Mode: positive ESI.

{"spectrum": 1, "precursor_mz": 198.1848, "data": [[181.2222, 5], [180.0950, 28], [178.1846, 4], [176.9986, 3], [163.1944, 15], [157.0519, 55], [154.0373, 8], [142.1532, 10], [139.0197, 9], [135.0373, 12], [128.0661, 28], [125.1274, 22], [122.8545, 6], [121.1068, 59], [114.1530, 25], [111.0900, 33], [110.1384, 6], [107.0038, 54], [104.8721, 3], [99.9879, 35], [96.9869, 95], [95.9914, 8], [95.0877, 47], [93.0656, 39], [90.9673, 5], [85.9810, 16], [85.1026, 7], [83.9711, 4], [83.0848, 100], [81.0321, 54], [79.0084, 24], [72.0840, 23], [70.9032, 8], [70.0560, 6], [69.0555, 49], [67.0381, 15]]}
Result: Ion formula probably C12H24NO+. Much of the strong signal is not assigned to this ion. Elutes at 2761 s. Energy setting: 35.

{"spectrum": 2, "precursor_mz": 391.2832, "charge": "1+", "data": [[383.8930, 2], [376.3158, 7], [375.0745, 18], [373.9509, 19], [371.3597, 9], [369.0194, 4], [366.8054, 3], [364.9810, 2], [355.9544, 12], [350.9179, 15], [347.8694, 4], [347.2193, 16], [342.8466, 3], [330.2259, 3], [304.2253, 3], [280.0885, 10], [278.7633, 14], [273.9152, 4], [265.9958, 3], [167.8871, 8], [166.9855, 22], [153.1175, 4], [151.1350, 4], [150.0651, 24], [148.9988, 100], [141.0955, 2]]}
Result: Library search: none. Candidate ion formulas, none certain: C19H40ClN4O2+, score 0.63. Top candidate: [M+H]+ of C19H39ClN4O2. Elutes at 2771 s. Energy setting: 35.

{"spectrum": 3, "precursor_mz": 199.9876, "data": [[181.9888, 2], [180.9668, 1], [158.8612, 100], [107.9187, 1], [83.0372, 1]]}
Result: Likely inorganic or metal-containing ion. The spectrum may be mixed. Elutes at 2780 s. Energy setting: 35.

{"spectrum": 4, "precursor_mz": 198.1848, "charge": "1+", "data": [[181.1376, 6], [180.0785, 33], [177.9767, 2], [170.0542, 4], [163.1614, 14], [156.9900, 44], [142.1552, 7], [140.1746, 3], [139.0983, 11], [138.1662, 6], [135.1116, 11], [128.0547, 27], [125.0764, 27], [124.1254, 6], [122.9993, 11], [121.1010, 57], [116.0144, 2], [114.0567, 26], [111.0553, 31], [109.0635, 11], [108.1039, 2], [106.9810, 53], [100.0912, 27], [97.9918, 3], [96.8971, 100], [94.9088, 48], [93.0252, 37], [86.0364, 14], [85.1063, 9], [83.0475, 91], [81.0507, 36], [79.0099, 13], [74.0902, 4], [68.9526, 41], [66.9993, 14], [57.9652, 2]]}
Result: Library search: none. No formula scored well. The spectrum may be mixed. Elutes at 2784 s. Energy setting: 35.

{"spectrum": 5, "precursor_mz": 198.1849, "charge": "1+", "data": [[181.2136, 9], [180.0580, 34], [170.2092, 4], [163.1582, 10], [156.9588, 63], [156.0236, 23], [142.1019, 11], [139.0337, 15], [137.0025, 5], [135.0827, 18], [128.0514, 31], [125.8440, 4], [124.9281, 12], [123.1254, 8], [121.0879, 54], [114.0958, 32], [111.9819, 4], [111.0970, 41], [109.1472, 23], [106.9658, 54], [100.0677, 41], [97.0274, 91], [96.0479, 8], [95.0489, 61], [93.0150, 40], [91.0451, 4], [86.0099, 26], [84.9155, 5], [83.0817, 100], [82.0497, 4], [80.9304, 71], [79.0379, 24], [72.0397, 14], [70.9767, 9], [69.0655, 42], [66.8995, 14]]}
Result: Ion formula probably C12H24NO+. Much of the strong signal is not assigned to this ion. Elutes at 2786 s. Energy setting: 35.

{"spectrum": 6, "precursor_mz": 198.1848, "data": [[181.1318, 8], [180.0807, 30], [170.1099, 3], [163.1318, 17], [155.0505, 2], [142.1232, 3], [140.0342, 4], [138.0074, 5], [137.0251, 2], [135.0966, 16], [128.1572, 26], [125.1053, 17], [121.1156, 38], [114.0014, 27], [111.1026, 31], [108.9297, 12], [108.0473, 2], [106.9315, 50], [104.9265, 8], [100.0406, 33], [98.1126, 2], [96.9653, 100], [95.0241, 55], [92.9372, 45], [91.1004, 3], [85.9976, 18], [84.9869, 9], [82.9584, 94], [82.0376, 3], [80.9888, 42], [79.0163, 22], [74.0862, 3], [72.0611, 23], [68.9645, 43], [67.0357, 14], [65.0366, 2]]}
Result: Ion formula probably C12H24NO+. Much of the strong signal is not assigned to this ion. The spectrum may be mixed. Elutes at 2810 s. Energy setting: 35.

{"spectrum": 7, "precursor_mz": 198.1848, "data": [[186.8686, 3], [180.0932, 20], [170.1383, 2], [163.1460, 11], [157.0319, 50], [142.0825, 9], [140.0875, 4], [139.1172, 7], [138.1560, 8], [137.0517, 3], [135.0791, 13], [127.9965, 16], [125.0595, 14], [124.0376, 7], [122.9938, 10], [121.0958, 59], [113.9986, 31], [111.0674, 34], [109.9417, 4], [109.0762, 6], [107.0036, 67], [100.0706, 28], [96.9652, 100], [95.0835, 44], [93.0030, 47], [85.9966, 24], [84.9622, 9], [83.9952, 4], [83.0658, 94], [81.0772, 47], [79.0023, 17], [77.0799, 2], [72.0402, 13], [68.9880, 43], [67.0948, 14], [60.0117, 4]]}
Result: Ion formula probably C12H24NO+. Much of the strong signal is not assigned to this ion. Elutes at 2814 s. Energy setting: 35.

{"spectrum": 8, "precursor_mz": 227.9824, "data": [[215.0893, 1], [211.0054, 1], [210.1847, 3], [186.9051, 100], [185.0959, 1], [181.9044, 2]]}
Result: Likely inorganic or metal-containing ion. The spectrum may be mixed. Elutes at 2816 s. Energy setting: 35.

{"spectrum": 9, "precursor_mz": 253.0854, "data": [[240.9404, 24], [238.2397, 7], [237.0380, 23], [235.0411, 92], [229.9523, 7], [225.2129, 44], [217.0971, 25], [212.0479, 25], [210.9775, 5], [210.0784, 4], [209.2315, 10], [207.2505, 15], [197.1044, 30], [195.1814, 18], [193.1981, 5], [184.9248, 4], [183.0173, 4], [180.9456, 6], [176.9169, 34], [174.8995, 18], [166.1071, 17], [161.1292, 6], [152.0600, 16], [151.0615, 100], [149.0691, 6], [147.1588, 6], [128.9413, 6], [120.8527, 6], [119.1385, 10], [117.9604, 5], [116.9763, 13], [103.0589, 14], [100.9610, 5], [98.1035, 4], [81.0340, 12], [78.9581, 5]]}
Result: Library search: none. No formula scored well. By mass alone: 151.0615 C6H7N4O+, 81.0340 C5H5O+. Elutes at 2829 s. Energy setting: 35.

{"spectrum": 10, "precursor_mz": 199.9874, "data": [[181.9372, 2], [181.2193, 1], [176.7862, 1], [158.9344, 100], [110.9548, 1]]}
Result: Likely inorganic or metal-containing ion. Elutes at 2830 s. Energy setting: 35.

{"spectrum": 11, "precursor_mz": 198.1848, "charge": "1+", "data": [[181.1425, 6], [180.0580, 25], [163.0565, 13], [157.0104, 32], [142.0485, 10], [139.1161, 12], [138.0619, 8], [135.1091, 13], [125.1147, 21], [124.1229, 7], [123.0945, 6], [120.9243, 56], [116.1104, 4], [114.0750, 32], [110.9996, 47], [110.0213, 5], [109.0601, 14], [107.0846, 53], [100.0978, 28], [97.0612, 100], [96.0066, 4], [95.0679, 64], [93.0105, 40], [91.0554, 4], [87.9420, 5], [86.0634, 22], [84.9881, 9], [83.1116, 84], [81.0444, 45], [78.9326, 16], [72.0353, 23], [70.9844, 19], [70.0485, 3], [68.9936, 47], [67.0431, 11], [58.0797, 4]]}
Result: Ion formula probably C12H24NO+. Much of the strong signal is not assigned to this ion. Elutes at 2837 s. Energy setting: 35.

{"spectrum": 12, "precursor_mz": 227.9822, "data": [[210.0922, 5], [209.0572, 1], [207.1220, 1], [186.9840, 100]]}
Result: Likely inorganic or metal-containing ion. Elutes at 2842 s. Energy setting: 35.

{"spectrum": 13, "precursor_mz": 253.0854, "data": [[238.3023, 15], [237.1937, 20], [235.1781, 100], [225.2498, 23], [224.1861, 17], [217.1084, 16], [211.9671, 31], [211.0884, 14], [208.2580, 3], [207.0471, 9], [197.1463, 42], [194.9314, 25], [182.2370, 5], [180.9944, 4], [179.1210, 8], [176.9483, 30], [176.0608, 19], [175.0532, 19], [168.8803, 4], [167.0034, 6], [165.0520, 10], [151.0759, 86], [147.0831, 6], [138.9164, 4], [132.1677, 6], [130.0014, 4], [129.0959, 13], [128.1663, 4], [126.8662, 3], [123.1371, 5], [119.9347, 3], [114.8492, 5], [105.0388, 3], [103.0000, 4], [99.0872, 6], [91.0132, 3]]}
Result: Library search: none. No formula scored well. Mass differences fit HCl to 217.1084. By mass alone: 151.0759 C9H11O2+. Elutes at 2842 s. Energy setting: 35.

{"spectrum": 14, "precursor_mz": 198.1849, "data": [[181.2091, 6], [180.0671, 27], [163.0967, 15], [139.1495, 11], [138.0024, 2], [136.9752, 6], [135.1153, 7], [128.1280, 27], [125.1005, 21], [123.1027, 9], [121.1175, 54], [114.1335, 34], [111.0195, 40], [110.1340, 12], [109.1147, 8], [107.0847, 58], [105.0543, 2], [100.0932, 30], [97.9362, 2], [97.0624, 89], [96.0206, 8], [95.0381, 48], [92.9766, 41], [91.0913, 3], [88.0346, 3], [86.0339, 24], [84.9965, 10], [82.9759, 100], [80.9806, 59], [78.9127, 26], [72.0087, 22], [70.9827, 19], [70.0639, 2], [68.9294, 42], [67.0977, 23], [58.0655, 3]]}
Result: Ion formula probably C12H24NO+. Much of the strong signal is not assigned to this ion. The spectrum may be mixed. Elutes at 2860 s. Energy setting: 35.

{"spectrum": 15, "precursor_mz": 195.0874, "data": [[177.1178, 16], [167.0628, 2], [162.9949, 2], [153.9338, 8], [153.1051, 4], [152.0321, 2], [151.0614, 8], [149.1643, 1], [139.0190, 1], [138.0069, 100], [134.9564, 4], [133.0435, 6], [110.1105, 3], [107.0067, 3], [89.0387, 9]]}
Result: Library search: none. No formula scored well. By mass alone: 151.0614 C6H7N4O+, 89.0387 C7H5+. Elutes at 2863 s. Energy setting: 35.

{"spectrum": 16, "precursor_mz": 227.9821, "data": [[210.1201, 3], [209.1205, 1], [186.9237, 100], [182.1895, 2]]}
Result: Likely inorganic or metal-containing ion. Elutes at 2866 s. Energy setting: 35.

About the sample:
Instrument: LTQ-FT (Thermo Fisher Scientific)
Run details: a blank or control run
Data set: LC-MS analysis of parsley
Repository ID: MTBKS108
